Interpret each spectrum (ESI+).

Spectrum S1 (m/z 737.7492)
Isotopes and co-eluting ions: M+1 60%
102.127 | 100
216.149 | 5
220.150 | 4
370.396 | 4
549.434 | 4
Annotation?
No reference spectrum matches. Tentative formulas, best first: C47H97N2O3+, score 0.65. If right, neutral C47H96N2O3, [M+H]+. Low-mass fragments fit 102.127 C6H16N+. RT 18.7 min. CE 30.

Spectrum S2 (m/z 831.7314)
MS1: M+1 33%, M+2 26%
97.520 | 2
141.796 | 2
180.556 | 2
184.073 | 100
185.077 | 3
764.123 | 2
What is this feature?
Likely the lipid SM 43:0;O2 (C48H99N2O6P, [M+H]+). Estimated probability 0.72. RT 18.8 min. CE 30.
Fragment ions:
- 184.073 = C5H15NO4P+

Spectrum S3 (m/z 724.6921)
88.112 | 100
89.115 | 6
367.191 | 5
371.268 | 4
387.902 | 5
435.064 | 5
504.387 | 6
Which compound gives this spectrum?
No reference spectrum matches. Tentative formulas, best first: C44H90N3O4+, score 0.09. Low-mass fragments fit 88.112 C5H14N+. The spectrum may be mixed. RT 18.8 min. CE 30.

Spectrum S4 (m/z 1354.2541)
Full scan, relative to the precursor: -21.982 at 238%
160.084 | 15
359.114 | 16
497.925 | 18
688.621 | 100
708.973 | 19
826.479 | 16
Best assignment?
Ion formula probably C84H166N2NaO8+. This ion alone may not settle the call. Some main peaks are unassigned, so the spectrum may be mixed. RT 18.8 min. CE 30.

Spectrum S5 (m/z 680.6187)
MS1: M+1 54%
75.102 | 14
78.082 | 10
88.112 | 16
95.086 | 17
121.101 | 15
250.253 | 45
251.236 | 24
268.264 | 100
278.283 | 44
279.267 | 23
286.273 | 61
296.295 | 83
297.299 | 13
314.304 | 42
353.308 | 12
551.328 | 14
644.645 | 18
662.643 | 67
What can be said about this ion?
Composition C42H82NO5+; not identified further. Likely class: Glycerolipids. Estimated probability 0.99. RT 18.8 min. CE 30.
Fragment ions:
- 95.086 = C7H11+
- 121.101 = C9H13+
- 250.253 = C17H32N+
- 251.236 = C17H31O+
- 278.283 = C19H36N+
- 279.267 = C19H35O+
- 286.273 = C17H36NO2+
- 296.295 = C19H38NO+
- 314.304 = C19H40NO2+
- 353.308 = C25H39N+•

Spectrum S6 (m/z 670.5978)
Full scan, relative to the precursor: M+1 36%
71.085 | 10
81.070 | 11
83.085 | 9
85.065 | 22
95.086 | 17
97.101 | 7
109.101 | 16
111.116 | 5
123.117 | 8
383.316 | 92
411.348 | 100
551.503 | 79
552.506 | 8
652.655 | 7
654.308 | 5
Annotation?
Composition C40H80NO6+; not identified further. Likely class: Glycerolipids. Estimated probability 0.99. RT 18.8 min. CE 30.
Fragment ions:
- 71.085 = C5H11+
- 81.070 = C6H9+
- 83.085 = C6H11+
- 85.065 = C5H9O+
- 95.086 = C7H11+
- 97.101 = C7H13+
- 109.101 = C8H13+
- 111.116 = C8H15+
- 123.117 = C9H15+
- 383.316 = C23H43O4+
- 551.503 = C35H67O4+

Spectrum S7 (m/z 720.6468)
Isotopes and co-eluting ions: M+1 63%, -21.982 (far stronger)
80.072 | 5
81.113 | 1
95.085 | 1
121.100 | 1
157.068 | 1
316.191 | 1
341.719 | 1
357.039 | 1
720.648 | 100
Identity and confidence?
Ion formula probably C43H87NNaO5+. This ion alone may not settle the call. RT 18.8 min. CE 30.

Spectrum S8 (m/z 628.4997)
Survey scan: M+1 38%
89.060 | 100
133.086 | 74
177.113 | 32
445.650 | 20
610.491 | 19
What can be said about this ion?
Ion C32H70NO10+, likely [M+NH4]+ of C32H66O10; structure open. Estimated probability 0.72. RT 18.8 min. CE 30.
Chance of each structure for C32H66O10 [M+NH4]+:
- CCCCCCCCCCCCCCOCCOCCOCCOCCOCCOCCOCCOCCOCCO, p=0.26
- other, p=0.74
Fragment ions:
- 89.060 = C4H9O2+
- 133.086 = C6H13O3+
- 177.113 = C8H17O4+

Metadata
Organism: Caenorhabditis elegans
Mass spectrometer: Thermo Orbitrap ID-X Tribrid
Method: positive mode lipidomics, C18
Genotype: wild type
Material: whole worms (day 1 adults)
Medium: NGM plates with OP50, 51 mM NaCl
Time: day 1 adult
This injection: sample source: C.Elegans tissue
Dataset: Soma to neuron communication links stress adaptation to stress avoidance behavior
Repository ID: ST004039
